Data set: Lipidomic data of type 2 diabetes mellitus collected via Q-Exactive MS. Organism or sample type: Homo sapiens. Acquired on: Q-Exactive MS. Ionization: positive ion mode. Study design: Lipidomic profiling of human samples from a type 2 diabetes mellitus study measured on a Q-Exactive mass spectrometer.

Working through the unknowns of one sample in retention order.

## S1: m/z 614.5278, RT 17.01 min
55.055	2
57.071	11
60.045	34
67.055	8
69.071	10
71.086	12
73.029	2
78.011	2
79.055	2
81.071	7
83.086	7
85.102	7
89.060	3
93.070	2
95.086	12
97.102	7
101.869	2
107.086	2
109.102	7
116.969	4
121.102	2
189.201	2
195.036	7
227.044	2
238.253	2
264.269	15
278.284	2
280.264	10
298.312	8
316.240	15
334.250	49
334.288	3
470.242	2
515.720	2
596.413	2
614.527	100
Small ions: 109.102 C8H13+, 97.102 C7H13+, 95.086 C7H11+, 89.060 C4H9O2+, 85.102 C6H13+, 83.086 C6H11+, 81.071 C6H9+, 71.086 C5H11+, 69.071 C5H9+, 67.055 C5H7+, 57.071 C4H9+.

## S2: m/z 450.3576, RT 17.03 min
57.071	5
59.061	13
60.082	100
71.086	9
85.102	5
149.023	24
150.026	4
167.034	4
Tentative composition C27H48NO4+. This ion alone may not settle the call. Confidence 0.60.
Annotated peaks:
  57.071 C4H9+
  71.086 C5H11+
  85.102 C6H13+
  149.023 C8H5O3+

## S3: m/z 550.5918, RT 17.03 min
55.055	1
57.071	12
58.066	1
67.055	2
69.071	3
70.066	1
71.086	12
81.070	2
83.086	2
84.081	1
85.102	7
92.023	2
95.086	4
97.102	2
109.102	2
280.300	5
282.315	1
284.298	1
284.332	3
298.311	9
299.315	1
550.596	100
C37H76NO+; most likely C37H75NO as [M+H]+. No structure assigned. Confidence 0.77.
Annotated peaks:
  55.055 C4H7+
  57.071 C4H9+
  58.066 C3H8N+
  67.055 C5H7+
  69.071 C5H9+
  70.066 C4H8N+
  71.086 C5H11+
  81.070 C6H9+
  83.086 C6H11+
  84.081 C5H10N+
  85.102 C6H13+
  95.086 C7H11+
  97.102 C7H13+
  109.102 C8H13+
  280.300 C19H38N+
  284.332 C19H42N+
  298.311 C19H40NO+
  550.596 C37H76NO+ precursor
Possible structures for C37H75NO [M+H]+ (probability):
  N-octadecylnonadecanamide, CCCCCCCCCCCCCCCCCCNC(=O)CCCCCCCCCCCCCCCCCC, p=0.30
  CCCCCCCCCCCCCCCCCCCNC(=O)CCCCCCCCCCCCCCCCC (in silico), p=0.04
  other, p=0.66

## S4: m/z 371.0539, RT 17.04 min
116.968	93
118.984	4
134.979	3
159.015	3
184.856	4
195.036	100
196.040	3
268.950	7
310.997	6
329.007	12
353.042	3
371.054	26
Reads as metal adduct ion. Confidence 0.78.

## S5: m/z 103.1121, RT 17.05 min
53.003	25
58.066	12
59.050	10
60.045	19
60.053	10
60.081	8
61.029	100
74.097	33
Small ions: 74.097 C4H12N+, 60.081 C3H10N+, 58.066 C3H8N+.

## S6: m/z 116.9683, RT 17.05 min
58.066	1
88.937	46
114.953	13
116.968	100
Reads as inorganic or metal-containing ion. Confidence 0.80.

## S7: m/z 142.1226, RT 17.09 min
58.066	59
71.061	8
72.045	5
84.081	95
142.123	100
C8H16NO+; most likely C8H15NO as [M+H]+. No structure assigned. Confidence 0.72.
Annotated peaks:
  58.066 C3H8N+ (loss of C5H8O)
  72.045 C3H6NO+ (loss of C5H10)
  84.081 C5H10N+ (loss of C3H6O)
  142.123 C8H16NO+ precursor

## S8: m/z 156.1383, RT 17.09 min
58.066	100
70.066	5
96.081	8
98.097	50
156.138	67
[M+H]+ of C9H17NO; best candidate, uncertain: Triacetonamine, CC1(C)CC(=O)CC(C)(C)N1. Confidence 0.66.
Annotated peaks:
  58.066 C3H8N+ (loss of C6H10O)
  70.066 C4H8N+ (loss of C5H10O)
  96.081 C6H10N+ (loss of C3H8O)
  98.097 C6H12N+ (loss of C3H6O)
  156.138 C9H18NO+ precursor
Possible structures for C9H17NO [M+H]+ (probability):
  Triacetonamine, CC1(C)CC(=O)CC(C)(C)N1, p=0.66
  other, p=0.34
